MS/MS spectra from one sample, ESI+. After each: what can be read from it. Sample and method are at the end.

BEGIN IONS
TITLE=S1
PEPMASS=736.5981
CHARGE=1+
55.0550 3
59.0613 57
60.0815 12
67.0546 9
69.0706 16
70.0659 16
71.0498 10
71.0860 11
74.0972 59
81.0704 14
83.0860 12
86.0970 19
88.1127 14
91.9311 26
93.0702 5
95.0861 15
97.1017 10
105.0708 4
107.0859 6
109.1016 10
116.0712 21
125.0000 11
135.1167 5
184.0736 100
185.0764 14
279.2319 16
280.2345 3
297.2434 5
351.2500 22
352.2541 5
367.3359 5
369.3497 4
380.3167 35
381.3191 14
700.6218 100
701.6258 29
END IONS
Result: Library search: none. Formula: undetermined. Precursor loses HCl to 700.6218. Small ions: 116.0712 C5H10NO2+, 109.1016 C8H13+, 107.0859 C8H11+, 97.1017 C7H13+, 95.0861 C7H11+, 88.1127 C5H14N+, 86.0970 C5H12N+, 83.0860 C6H11+, 81.0704 C6H9+, 74.0972 C4H12N+, 71.0860 C5H11+, 70.0659 C4H8N+, 69.0706 C5H9+, 67.0546 C5H7+, 60.0815 C3H10N+, 59.0613 C2H7N2+. Possible markers: 70.0659 (proline immonium). Elutes at 13.7 min.

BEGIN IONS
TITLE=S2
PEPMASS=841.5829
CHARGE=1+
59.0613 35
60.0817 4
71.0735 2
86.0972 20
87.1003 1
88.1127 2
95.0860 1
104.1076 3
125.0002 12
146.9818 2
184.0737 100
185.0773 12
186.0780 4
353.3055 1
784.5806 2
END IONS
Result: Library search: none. Formula: undetermined. Small ions: 86.0972 C5H12N+, 59.0613 C2H7N2+. Elutes at 13.3 min.

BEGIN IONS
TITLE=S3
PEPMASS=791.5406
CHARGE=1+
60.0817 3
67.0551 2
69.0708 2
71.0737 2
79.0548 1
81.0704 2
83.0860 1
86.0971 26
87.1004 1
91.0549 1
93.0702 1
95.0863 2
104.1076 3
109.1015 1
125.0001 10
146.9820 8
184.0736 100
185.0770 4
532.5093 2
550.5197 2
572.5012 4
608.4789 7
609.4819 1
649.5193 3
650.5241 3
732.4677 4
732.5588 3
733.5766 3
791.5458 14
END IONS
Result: A weak lead: PE 40:7, C45H76NO8P, [M+H]+. The selected precursor is its M+1 isotope peak. Elutes at 12.4 min.

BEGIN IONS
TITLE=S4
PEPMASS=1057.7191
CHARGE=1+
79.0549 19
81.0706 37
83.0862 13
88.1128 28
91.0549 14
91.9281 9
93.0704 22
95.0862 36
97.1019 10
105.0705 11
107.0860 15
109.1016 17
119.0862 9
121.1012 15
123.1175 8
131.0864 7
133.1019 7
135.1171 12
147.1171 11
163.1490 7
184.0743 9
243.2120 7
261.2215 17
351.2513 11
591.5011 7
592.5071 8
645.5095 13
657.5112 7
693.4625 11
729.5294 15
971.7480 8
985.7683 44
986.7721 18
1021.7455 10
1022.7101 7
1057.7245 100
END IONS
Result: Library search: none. Formula: undetermined. Precursor loses HCl to 1021.7455. Small ions: 163.1490 C12H19+, 147.1171 C11H15+, 135.1171 C10H15+, 133.1019 C10H13+, 131.0864 C10H11+, 123.1175 C9H15+, 121.1012 C9H13+, 119.0862 C9H11+, 109.1016 C8H13+, 107.0860 C8H11+, 105.0705 C8H9+, 97.1019 C7H13+, 95.0862 C7H11+, 93.0704 C7H9+, 91.0549 C7H7+, 88.1128 C5H14N+, 83.0862 C6H11+, 81.0706 C6H9+, 79.0549 C6H7+. Possible markers: 91.0549 (benzyl or tropylium). Elutes at 13.7 min.

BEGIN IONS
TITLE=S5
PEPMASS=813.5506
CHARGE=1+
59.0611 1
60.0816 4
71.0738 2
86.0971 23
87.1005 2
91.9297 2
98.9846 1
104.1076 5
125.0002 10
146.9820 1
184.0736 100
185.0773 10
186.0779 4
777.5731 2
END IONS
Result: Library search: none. Formula: undetermined. Small ions: 104.1076 C5H14NO+, 86.0971 C5H12N+. Elutes at 12.7 min.

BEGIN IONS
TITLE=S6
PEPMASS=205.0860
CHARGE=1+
57.0708 10 C4H9+
65.0393 1
78.9528 3
84.9604 3
116.0533 2
119.9790 6
121.0288 5 C7H5O2+
122.9423 2
140.9527 2
149.0235 100 C8H5O3+
150.0268 6
158.9634 2
163.9685 12
181.9793 5
END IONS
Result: [M+H-H2O]+ of C12H14O4; a weak lead is Monobutyl phthalate, CCCCOC(=O)c1ccccc1C(=O)O or something close to it. Elutes at 8.7 min.
Ranked candidates for C12H14O4 [M+H-H2O]+: Monobutyl phthalate, CCCCOC(=O)c1ccccc1C(=O)O: 21%; something else: 79%

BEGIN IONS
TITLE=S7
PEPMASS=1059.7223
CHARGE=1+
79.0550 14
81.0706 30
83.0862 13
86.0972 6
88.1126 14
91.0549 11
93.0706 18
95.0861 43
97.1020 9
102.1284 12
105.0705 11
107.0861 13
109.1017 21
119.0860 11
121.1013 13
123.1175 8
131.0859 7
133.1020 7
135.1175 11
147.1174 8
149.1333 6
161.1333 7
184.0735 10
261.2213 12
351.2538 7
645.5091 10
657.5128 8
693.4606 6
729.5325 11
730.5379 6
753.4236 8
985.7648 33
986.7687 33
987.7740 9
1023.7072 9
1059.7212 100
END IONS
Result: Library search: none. Formula: undetermined. Precursor loses 2 H2O to 1023.7072. Small ions: 161.1333 C12H17+, 149.1333 C11H17+, 147.1174 C11H15+, 135.1175 C10H15+, 133.1020 C10H13+, 131.0859 C10H11+, 123.1175 C9H15+, 121.1013 C9H13+, 119.0860 C9H11+, 109.1017 C8H13+, 107.0861 C8H11+, 105.0705 C8H9+, 102.1284 C6H16N+, 97.1020 C7H13+, 95.0861 C7H11+, 93.0706 C7H9+, 91.0549 C7H7+, 88.1126 C5H14N+, 86.0972 C5H12N+, 83.0862 C6H11+, 81.0706 C6H9+, 79.0550 C6H7+. Possible markers: 91.0549 (benzyl or tropylium). Elutes at 13.7 min.

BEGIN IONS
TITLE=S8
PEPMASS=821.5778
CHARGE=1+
58.0658 3
59.0612 4
60.0814 3
72.0815 2
72.9311 3
74.0972 3
81.0702 3
85.0766 11 C4H9N2+
86.0970 38 C5H12N+
89.0601 4
91.9313 11
98.0717 5
111.0446 3
112.0874 24
119.0859 73 C9H11+
125.0002 5 C2H6O4P+
133.0652 10 C9H9O+
133.1760 2
135.0808 3
139.0159 3
140.0683 23
141.1135 85
146.9814 4
184.0735 100
185.0766 6
198.0887 23 C6H17NO4P+
218.7876 2
225.9330 3
275.7648 3
566.4948 4
628.8367 3
722.4997 15 C40H71N2O7P+•
723.4992 5 C41H72O8P+
END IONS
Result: A weak lead: PC 38:7, C46H78NO8P, [M+NH4]+. This ion alone may not settle the call. Elutes at 11.2 min.

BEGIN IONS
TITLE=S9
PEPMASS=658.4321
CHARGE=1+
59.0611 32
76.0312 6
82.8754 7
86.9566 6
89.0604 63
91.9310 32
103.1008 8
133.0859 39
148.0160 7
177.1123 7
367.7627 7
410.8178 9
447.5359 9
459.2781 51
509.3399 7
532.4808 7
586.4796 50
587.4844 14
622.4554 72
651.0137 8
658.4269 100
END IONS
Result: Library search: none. Formula: undetermined. Precursor loses HCl to 622.4554. Small ions: 89.0604 C4H9O2+, 59.0611 C2H7N2+. Possible markers: 89.0604 (polyethylene glycol unit). Elutes at 11.7 min.

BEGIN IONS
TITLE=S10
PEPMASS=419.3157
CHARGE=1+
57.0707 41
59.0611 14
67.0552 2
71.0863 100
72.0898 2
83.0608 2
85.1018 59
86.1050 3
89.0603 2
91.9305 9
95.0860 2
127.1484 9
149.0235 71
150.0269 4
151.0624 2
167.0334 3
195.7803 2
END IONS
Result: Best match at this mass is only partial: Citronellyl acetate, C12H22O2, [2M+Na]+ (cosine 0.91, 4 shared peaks). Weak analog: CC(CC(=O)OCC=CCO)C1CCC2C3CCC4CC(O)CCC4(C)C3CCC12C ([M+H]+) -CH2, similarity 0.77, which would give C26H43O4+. Ranked ion formulas (unconfirmed): C26H43O4+ (score 0.87, explains 72%). Assuming C26H43O4+: peaks explained: 149.0235 C8H5O3+, 127.1484 C9H19+, 85.1018 C6H13+, 71.0863 C5H11+, 57.0707 C4H9+. Elutes at 7.8 min.

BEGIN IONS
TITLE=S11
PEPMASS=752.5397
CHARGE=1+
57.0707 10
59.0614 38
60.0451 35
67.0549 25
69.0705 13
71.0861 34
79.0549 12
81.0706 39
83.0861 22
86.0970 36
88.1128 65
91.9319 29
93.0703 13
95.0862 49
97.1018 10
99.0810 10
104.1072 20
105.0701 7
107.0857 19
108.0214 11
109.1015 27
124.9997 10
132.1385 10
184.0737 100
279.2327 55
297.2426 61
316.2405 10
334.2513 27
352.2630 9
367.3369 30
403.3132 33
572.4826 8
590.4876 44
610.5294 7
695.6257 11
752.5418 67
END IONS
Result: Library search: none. Formula: undetermined. Precursor loses C6H10O5 to 590.4876. Small ions: 132.1385 C7H18NO+, 109.1015 C8H13+, 107.0857 C8H11+, 105.0701 C8H9+, 104.1072 C5H14NO+, 97.1018 C7H13+, 95.0862 C7H11+, 93.0703 C7H9+, 88.1128 C5H14N+, 86.0970 C5H12N+, 83.0861 C6H11+, 81.0706 C6H9+, 79.0549 C6H7+, 71.0861 C5H11+, 69.0705 C5H9+, 67.0549 C5H7+, 60.0451 C2H6NO+, 59.0614 C2H7N2+, 57.0707 C4H9+. Possible markers: 104.1072 (choline). Elutes at 12.6 min.

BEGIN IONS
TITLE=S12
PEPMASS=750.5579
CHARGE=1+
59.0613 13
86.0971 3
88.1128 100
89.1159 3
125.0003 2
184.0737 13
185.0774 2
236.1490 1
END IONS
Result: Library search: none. Formula: undetermined. Small ions: 88.1128 C5H14N+, 59.0613 C2H7N2+. Elutes at 13.3 min.

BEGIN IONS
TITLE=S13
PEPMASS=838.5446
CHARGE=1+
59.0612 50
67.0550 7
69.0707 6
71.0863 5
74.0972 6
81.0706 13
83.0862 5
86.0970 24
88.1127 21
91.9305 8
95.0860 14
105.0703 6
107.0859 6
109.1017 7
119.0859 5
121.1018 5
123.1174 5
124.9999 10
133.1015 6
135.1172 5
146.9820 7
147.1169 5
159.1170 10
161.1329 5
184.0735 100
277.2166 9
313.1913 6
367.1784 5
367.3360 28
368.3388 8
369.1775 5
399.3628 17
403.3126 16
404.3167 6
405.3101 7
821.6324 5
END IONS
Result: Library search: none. Formula: undetermined. Small ions: 159.1170 C12H15+, 147.1169 C11H15+, 133.1015 C10H13+, 121.1018 C9H13+, 109.1017 C8H13+, 107.0859 C8H11+, 105.0703 C8H9+, 95.0860 C7H11+, 88.1127 C5H14N+, 86.0970 C5H12N+, 81.0706 C6H9+, 74.0972 C4H12N+, 71.0863 C5H11+, 69.0707 C5H9+, 67.0550 C5H7+, 59.0612 C2H7N2+. Elutes at 14.3 min.

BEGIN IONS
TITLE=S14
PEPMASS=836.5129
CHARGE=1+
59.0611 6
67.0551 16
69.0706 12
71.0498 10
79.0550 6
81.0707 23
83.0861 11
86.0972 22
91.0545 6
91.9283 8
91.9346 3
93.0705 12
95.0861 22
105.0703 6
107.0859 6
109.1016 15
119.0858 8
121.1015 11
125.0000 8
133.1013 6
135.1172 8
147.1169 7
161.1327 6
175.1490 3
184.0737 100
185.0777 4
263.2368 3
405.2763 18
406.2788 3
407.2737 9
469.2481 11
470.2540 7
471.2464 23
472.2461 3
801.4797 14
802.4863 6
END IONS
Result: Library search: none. Formula: undetermined. Precursor loses H2O + NH3 to 801.4797. Small ions: 161.1327 C12H17+, 147.1169 C11H15+, 135.1172 C10H15+, 133.1013 C10H13+, 121.1015 C9H13+, 119.0858 C9H11+, 109.1016 C8H13+, 107.0859 C8H11+, 105.0703 C8H9+, 95.0861 C7H11+, 93.0705 C7H9+, 91.0545 C7H7+, 86.0972 C5H12N+, 83.0861 C6H11+, 81.0707 C6H9+, 79.0550 C6H7+, 69.0706 C5H9+, 67.0551 C5H7+, 59.0611 C2H7N2+. Elutes at 11.3 min.

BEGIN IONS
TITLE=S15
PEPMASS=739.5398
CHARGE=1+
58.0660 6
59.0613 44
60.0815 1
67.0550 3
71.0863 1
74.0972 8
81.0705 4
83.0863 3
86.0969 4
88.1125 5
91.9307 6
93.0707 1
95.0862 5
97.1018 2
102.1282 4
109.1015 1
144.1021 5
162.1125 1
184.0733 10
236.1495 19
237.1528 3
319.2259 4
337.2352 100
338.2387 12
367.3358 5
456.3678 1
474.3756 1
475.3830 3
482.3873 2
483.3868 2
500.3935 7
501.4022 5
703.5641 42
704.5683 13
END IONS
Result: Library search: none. Formula: undetermined. Precursor loses HCl to 703.5641. Small ions: 74.0972 C4H12N+, 59.0613 C2H7N2+, 58.0660 C3H8N+. Elutes at 13.5 min.

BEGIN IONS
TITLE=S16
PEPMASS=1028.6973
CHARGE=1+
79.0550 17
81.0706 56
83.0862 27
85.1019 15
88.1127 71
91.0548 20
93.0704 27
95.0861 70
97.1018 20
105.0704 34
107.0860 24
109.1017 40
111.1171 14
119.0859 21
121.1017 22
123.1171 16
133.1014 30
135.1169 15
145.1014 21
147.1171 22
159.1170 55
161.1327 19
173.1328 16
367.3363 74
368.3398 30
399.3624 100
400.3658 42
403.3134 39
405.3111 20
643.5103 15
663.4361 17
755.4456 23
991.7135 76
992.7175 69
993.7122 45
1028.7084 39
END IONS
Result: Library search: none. Formula: undetermined. Small ions: 173.1328 C13H17+, 161.1327 C12H17+, 159.1170 C12H15+, 147.1171 C11H15+, 145.1014 C11H13+, 135.1169 C10H15+, 133.1014 C10H13+, 123.1171 C9H15+, 121.1017 C9H13+, 119.0859 C9H11+, 111.1171 C8H15+, 109.1017 C8H13+, 107.0860 C8H11+, 105.0704 C8H9+, 97.1018 C7H13+, 95.0861 C7H11+, 93.0704 C7H9+, 91.0548 C7H7+, 88.1127 C5H14N+, 85.1019 C6H13+, 83.0862 C6H11+, 81.0706 C6H9+, 79.0550 C6H7+. Possible markers: 91.0548 (benzyl or tropylium). Elutes at 15.1 min.

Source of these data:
Organism or sample type: Homo sapiens
Mass spectrometer: Q-Exactive
Preparation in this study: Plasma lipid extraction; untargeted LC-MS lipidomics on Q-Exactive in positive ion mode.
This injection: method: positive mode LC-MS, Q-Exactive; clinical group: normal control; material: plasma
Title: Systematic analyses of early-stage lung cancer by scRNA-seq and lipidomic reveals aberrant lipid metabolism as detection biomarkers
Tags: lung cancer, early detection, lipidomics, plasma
